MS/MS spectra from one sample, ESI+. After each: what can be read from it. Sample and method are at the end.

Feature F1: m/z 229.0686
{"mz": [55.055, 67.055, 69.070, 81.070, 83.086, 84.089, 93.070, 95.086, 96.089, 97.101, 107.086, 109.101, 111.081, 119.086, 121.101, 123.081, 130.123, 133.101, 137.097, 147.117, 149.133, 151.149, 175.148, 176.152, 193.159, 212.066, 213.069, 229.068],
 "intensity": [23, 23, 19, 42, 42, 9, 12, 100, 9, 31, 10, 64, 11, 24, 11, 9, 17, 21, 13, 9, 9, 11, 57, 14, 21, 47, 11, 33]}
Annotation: Tentative composition C14H13OS+. This spectrum alone may not be enough to confirm it. tR 4.1 min.

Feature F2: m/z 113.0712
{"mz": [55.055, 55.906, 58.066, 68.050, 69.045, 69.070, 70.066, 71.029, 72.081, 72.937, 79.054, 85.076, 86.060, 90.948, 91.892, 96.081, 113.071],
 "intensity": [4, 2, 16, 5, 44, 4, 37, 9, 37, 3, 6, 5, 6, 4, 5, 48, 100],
 "assignment": ["C4H7+", "", "C3H8N+", "C4H6N+", "C3H5N2+", "", "C4H8N+", "", "", "", "", "C4H9N2+", "C4H8NO+", "", "", "", "C5H9N2O+ precursor"]}
Annotation: Likely formula C5H8N2O ([M+H]+, ion C5H9N2O+). (p = 0.97). tR 6.0 min.
Possible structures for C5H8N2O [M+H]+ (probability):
  morpholine-4-carbonitrile, N#CN1CCOCC1 46%
  OCCn1ccnc1 8%
  2,3,7,7a-tetrahydroimidazo[5,1-b][1,3]oxazole, C1=NCC2OCCN12 3%
  not listed 43%

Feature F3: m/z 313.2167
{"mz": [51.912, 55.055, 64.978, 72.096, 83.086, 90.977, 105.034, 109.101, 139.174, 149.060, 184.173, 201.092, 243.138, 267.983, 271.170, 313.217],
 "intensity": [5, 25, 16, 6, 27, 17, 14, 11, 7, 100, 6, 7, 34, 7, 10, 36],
 "assignment": ["", "C4H7+", "", "", "C6H11+", "", "C7H5O+", "C8H13+", "", "C9H9O2+", "", "C13H13O2+", "C16H19O2+", "", "C18H23O2+", "C21H29O2+ precursor"]}
Annotation: Tentative composition C21H29O2+. (p = 0.61). tR 6.1 min.

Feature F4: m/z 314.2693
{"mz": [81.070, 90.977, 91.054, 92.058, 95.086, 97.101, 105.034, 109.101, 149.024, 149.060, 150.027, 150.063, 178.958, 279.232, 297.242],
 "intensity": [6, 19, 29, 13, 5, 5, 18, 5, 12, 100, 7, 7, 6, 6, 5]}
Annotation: The ion is C18H36NO3+. tR 5.7 min.

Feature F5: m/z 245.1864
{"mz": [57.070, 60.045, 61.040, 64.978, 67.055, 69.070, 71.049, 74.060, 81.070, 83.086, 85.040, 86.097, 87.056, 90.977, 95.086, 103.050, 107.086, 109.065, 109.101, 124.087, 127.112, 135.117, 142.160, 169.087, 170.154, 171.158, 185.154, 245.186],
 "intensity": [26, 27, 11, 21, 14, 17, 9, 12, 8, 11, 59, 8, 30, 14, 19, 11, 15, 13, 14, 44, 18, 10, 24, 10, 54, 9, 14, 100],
 "assignment": ["C4H9+", "C2H6NO+", "", "", "C5H7+", "C5H9+", "C4H7O+", "C3H8NO+", "C6H9+", "C6H11+", "C3H5N2O+", "C5H12N+", "C3H7N2O+", "", "C7H11+", "C3H7N2O2+", "C8H11+", "C7H9O+", "C8H13+", "", "C8H15O+", "C10H15+", "C9H20N+", "", "C10H20NO+", "", "C11H21O2+", "C12H25N2O3+ precursor"]}
Annotation: Tentative composition C12H25N2O3+. This spectrum alone may not be enough to confirm it. (p = 0.67). tR 3.5 min.

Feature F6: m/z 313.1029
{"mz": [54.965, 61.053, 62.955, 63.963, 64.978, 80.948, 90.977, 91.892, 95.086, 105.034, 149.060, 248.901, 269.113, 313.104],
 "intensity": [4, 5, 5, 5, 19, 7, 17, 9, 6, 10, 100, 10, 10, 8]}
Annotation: Losses from the precursor: CO2 to 269.113. Low-mass fragments fit 95.086 C7H11+. Formula candidates: C13H17N2O7+ (47% of fragment height). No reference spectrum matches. tR 4.6 min.

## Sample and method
Organism: Homo sapiens
Mass spectrometer: Q Exactive
Run details: material: serum
Dataset: U19 T1000 Serum Untargeted Metabolomics
